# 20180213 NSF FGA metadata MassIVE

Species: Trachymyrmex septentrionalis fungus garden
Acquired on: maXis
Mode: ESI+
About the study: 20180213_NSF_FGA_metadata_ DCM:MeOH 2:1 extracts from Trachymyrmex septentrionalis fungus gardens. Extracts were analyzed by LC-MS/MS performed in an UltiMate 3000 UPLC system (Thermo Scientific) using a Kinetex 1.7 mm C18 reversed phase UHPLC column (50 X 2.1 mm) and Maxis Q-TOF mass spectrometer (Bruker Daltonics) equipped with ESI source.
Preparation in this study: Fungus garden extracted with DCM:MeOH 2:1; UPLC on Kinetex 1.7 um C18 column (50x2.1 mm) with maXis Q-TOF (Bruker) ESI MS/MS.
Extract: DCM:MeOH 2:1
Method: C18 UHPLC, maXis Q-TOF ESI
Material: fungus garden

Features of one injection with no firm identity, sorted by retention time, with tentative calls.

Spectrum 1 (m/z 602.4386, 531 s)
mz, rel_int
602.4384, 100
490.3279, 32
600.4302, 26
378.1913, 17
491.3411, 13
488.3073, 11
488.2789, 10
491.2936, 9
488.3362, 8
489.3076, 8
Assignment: Ion formula probably C34H61NNaO6+. A better scan would help confirm this.

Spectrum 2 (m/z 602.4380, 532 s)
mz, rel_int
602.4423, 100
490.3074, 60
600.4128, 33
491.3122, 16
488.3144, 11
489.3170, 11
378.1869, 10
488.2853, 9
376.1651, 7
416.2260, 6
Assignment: Ion formula probably C34H61NNaO6+. A better scan would help confirm this.

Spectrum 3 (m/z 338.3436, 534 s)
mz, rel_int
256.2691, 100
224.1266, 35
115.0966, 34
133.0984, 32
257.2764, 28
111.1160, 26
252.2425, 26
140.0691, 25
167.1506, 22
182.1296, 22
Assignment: The ion is C22H44NO+. A better scan would help confirm this. Much of the strong signal is not assigned to this ion.

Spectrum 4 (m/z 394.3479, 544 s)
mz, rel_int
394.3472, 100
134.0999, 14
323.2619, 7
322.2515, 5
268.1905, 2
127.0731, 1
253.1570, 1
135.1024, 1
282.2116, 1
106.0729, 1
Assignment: Ion formula probably C28H44N+.

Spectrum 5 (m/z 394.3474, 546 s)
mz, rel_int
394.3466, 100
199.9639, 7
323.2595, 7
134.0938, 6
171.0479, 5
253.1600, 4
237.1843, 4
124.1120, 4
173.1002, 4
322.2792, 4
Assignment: The ion is C28H44N+. A better scan would help confirm this.

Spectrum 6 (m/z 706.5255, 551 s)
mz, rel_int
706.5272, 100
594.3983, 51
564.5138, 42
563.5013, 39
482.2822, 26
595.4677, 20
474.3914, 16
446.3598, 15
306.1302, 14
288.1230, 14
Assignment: Candidate ion formulas, none certain: C41H72NO8+ (score 0.42, explains 79%). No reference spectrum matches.

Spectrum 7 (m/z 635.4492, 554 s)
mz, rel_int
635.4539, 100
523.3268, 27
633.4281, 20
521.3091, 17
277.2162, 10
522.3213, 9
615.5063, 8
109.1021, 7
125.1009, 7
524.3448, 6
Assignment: Fragments with one fitting formula: 109.1021 C8H13+. Candidate ion formulas, none certain: C35H64NaO8+ (score 0.09, explains 60%). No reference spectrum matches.

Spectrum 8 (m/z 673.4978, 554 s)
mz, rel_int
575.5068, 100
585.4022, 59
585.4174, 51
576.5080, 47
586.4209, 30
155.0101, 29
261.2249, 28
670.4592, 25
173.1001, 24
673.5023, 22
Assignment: Formula: undetermined. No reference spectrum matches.

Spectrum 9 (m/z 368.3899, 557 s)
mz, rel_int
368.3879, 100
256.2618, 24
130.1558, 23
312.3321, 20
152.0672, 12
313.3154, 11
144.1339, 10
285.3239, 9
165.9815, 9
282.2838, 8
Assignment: Ion formula probably C24H50NO+. A better scan would help confirm this.

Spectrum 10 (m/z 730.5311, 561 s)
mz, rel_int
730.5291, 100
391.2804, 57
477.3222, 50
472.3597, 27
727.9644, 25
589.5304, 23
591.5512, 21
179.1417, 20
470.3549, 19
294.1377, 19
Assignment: Ion formula probably C36H76NO13+. The call may need more than this one scan.

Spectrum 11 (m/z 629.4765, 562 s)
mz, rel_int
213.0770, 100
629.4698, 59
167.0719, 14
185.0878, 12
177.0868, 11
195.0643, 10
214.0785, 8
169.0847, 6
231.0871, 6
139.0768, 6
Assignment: Ion formula probably C37H66NaO6+. Another ion of the same compound would help confirm this. Confidence 0.84.

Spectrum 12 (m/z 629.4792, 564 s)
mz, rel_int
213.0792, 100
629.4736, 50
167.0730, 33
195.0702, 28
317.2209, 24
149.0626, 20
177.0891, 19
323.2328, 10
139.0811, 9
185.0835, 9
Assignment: Ion formula probably C37H66NaO6+. Another ion of the same compound would help confirm this. Much of the strong signal is not assigned to this ion.

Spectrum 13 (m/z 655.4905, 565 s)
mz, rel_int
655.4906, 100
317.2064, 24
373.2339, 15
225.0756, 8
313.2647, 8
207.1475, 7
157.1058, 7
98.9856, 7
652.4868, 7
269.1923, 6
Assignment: Ion formula probably C39H68NaO6+. The call may need more than this one scan.

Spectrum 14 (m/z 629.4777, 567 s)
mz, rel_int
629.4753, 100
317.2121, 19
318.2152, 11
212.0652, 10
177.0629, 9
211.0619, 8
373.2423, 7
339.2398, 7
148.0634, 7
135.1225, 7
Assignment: The ion is C37H66NaO6+. Another ion of the same compound would help confirm this.

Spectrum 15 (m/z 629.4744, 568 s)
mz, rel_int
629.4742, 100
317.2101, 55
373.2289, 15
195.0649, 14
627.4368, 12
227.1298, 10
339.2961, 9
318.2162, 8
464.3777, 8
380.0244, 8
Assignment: The ion is C37H66NaO6+. Another ion of the same compound would help confirm this.
